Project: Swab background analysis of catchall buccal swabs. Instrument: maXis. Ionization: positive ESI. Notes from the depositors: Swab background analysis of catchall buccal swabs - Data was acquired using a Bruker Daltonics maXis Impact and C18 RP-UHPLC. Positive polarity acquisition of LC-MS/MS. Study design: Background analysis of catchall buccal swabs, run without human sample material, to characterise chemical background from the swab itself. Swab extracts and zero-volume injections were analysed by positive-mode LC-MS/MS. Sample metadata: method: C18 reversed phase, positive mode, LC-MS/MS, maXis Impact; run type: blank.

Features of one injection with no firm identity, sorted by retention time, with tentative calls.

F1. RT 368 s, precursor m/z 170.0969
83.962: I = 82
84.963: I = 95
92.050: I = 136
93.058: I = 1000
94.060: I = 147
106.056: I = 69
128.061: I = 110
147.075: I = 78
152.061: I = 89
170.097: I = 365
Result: Ion formula probably C12H12N+. Class: Benzene and substituted derivatives.
Peak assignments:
- 170.097: C12H12N+ precursor
- 92.050: C6H6N+ (loss of C6H6)

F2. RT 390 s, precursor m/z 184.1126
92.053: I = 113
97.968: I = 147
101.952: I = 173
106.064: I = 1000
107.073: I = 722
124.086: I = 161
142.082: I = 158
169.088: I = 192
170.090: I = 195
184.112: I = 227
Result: Likely formula C13H13N ([M+H]+, ion C13H14N+).
Chance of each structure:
- 3-Methyl-N-phenylaniline, Cc1cccc(Nc2ccccc2)c1 as [M+H]+: 0.18
- 4-methyl-N-phenylaniline, Cc1ccc(Nc2ccccc2)cc1 as [M+H]+: 0.16
- 2,4-dimethyl-1-phenylpyridin-1-ium, Cc1cc[n+](-c2ccccc2)c(C)c1 as [M]+: 0.15
- not listed: 0.51
Peak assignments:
- 184.112: C13H14N+ precursor
- 106.064: C7H8N+ (loss of C6H6)

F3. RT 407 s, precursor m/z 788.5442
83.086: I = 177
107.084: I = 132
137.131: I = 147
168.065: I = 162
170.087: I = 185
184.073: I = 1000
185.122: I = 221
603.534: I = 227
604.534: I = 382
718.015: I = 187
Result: Likely the lipid PS 36:2 (C42H78NO10P, [M+H]+).
Peak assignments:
- 604.534: C38H70NO4+
- 184.073: C5H15NO4P+
- 168.065: C8H10NO3+
- 137.131: C10H17+
- 107.084: C8H11+
- 83.086: C6H11+

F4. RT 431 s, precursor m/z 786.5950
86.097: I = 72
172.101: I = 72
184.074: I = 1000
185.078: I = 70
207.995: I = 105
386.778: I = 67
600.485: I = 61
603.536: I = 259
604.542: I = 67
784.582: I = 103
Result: Ion formula probably C44H85NO8P+.
Peak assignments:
- 603.536: C39H71O4+
- 184.074: C5H15NO4P+
- 86.097: C5H12N+

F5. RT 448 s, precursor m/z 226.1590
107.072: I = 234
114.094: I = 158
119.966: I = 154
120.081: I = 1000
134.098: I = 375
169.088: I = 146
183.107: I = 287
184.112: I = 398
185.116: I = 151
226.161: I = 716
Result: Ion formula probably C16H20N+.
Peak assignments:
- 226.161: C16H20N+ precursor
- 184.112: C13H14N+ (loss of C3H6)
- 134.098: C9H12N+ (loss of C7H8)
- 120.081: C8H10N+

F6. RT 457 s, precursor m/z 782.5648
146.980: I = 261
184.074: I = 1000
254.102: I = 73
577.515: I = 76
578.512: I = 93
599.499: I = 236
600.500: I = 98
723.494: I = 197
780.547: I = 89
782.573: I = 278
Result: Ion formula probably C42H82NNaO8P+. Class: Glycerophospholipids.
Peak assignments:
- 782.573: C42H82NNaO8P+ precursor
- 723.494: C39H73NaO8P+ (loss of C3H9N)

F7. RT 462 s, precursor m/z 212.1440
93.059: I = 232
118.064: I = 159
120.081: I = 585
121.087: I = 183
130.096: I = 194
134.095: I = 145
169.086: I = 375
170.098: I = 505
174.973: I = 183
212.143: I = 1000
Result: Likely formula C15H17N ([M+H]+, ion C15H18N+).

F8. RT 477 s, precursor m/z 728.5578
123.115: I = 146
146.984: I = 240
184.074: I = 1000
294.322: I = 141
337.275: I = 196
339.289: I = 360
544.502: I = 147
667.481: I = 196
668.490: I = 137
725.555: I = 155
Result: Ion formula probably C41H79NO7P+.
Peak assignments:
- 339.289: C21H39O3+
- 337.275: C21H37O3+
- 146.984: C4H4O4P+

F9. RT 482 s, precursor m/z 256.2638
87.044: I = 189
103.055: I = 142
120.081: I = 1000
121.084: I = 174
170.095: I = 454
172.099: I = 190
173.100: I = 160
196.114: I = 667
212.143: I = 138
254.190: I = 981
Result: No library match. Formula: undetermined.

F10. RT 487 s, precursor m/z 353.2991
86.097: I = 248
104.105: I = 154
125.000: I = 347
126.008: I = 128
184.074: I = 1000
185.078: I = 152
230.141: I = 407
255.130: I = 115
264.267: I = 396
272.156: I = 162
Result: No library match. Formula: undetermined. By mass alone: 104.105 C5H14NO+, 86.097 C5H12N+.

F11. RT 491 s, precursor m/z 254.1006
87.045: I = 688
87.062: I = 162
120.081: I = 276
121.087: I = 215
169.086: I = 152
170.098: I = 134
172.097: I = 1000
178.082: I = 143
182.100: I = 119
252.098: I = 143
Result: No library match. Tentative formulas, best first: C12H16NO5+ 0.45. By mass alone: 87.045 C4H7O2+.

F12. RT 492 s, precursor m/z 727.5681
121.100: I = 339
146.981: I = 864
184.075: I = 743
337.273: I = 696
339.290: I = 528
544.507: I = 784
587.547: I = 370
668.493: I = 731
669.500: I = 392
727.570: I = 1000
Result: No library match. Formula: undetermined. Losses from the precursor: C3H9N to 668.493.

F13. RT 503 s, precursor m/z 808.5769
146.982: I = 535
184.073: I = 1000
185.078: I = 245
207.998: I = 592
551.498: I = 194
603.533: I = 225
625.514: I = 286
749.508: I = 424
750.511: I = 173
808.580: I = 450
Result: Ion formula probably C46H83NO8P+.
Peak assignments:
- 808.580: C46H83NO8P+ precursor
- 749.508: C43H74O8P+ (loss of C3H9N)
- 184.073: C5H15NO4P+

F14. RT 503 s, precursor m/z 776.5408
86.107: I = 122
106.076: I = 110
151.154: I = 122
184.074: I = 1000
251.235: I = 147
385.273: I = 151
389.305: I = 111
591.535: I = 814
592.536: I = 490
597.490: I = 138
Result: Likely formula C41H78NO10P ([M+H]+, ion C41H79NO10P+). Class: Glycerophospholipids.
Peak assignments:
- 591.535: C38H71O4+
- 389.305: C25H41O3+
- 251.235: C17H31O+

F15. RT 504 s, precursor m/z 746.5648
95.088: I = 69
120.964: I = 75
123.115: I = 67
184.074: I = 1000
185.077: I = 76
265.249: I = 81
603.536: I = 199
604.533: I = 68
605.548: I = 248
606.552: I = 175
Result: Ion formula probably C41H81NO8P+. Class: Glycerophospholipids.
Peak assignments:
- 605.548: C39H73O4+
- 604.533: C38H70NO4+
- 603.536: C39H71O4+
- 123.115: C9H15+

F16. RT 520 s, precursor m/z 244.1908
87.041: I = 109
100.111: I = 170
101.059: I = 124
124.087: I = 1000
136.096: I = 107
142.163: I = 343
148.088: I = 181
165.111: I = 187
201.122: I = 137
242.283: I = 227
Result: Ion formula probably C13H26NO3+.
Peak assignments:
- 136.096: C5H14NO3+
- 101.059: C5H9O2+
- 100.111: C6H14N+

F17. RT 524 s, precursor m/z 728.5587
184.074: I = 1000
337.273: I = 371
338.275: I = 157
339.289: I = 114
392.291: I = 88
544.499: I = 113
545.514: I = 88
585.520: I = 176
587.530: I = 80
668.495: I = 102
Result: Ion formula probably C41H79NO7P+. Class: Glycerophospholipids.
Peak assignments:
- 668.495: C38H71NO6P+ (loss of C3H8O)
- 339.289: C21H39O3+
- 337.273: C21H37O3+

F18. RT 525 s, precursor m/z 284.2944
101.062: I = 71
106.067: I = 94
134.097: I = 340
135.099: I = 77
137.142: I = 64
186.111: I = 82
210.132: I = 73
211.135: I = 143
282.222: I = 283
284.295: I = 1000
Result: Ion formula probably C18H38NO+.

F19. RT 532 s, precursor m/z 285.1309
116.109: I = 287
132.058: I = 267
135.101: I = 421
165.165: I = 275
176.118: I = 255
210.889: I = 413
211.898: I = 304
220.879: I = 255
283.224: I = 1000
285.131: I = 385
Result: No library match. Formula: undetermined. By mass alone: 165.165 C12H21+, 135.101 C6H15O3+.

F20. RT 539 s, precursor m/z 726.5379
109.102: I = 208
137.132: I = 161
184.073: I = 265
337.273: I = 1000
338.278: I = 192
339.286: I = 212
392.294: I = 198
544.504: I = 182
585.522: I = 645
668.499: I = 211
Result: Ion formula probably C41H77NO7P+. Class: Glycerophospholipids.
Peak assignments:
- 668.499: C38H71NO6P+ (loss of C3H6O)
- 585.522: C39H69O3+
- 339.286: C21H39O3+
- 337.273: C21H37O3+
- 184.073: C5H15NO4P+
- 137.132: C10H17+
- 109.102: C8H13+

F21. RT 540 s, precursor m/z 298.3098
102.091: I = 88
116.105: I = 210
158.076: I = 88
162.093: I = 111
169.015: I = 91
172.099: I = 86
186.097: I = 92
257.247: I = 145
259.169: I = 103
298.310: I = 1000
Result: Ion formula probably C19H40NO+.

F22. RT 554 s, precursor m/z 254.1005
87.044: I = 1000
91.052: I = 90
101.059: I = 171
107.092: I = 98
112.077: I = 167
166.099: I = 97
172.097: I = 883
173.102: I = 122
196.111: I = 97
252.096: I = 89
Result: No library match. Tentative formulas, best first: C12H16NO5+ 0.37. By mass alone: 87.044 C4H7O2+.

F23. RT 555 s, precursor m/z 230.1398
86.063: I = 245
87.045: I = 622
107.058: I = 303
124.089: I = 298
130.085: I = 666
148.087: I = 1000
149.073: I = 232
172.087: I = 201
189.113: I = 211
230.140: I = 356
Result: Ion formula probably C12H16N5+. The call may need more than this one scan. Much of the strong signal is not assigned to this ion.

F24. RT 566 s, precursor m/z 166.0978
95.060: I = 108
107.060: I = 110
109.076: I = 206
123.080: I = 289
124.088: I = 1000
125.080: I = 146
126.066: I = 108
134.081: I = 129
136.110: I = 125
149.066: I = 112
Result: Likely formula C8H11N3O ([M+H]+, ion C8H12N3O+).
Chance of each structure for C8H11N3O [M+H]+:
- CC(=O)Nc1cc(C)cc(N)n1 (in silico): 0.09
- CC(=O)Nc1ccc(C)c(N)n1 (in silico): 0.03
- CC(=O)Nc1nc(N)ccc1C (in silico): 0.03
- not listed: 0.85
Peak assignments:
- 126.066: C5H8N3O+ (loss of C3H4)
- 124.088: C6H10N3+ (loss of C2H2O)
- 109.076: C6H9N2+ (loss of C2H3NO)
- 107.060: C6H7N2+ (loss of C2H5NO)
- 95.060: C5H7N2+ (loss of C3H5NO)

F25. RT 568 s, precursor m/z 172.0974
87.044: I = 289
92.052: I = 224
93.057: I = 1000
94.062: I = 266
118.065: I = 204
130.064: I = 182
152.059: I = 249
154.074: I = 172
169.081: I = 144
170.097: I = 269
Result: Ion formula probably C8H14NO3+.

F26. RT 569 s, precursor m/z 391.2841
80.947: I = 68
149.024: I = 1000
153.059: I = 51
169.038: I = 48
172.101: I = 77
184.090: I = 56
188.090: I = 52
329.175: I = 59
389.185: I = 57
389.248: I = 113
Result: [M+H]+ of C24H38O4; a weak lead is Dioctyl Phthalate, CCCCCCCCOC(=O)c1ccccc1C(=O)OCCCCCCCC or something close to it. Class: Benzene and substituted derivatives.
Peak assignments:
- 149.024: C8H5O3+

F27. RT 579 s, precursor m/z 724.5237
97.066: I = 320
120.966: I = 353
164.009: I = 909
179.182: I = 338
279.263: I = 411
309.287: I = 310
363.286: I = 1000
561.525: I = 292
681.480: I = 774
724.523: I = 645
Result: A weak lead: PE O-34:2, C39H76NO7P, [M+Na]+.
Peak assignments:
- 724.523: C39H76NNaO7P+ precursor
- 681.480: C37H71NaO7P+ (loss of C2H5N)
- 279.263: C17H36NaO+
- 179.182: C13H23+
- 97.066: C6H9O+

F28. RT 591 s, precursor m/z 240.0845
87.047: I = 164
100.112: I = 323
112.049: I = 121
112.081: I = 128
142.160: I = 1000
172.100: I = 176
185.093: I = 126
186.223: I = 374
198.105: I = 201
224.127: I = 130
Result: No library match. Formula: undetermined. By mass alone: 100.112 C6H14N+.

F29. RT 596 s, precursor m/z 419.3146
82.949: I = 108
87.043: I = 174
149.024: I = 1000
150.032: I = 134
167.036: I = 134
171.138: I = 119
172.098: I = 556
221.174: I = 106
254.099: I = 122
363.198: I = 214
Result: Ion formula probably C26H43O4+. Class: Benzene and substituted derivatives.
Peak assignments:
- 221.174: C11H25O4+
- 171.138: C10H19O2+
- 167.036: C8H7O4+
- 149.024: C8H5O3+
- 87.043: C4H7O2+

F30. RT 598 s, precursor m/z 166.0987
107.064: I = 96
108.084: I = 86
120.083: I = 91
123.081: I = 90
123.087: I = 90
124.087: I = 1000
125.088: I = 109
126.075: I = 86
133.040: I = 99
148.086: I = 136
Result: Ion formula probably C8H12N3O+. A better scan would help confirm this.
Peak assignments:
- 148.086: C8H10N3+ (loss of H2O)
- 124.087: C6H10N3+ (loss of C2H2O)
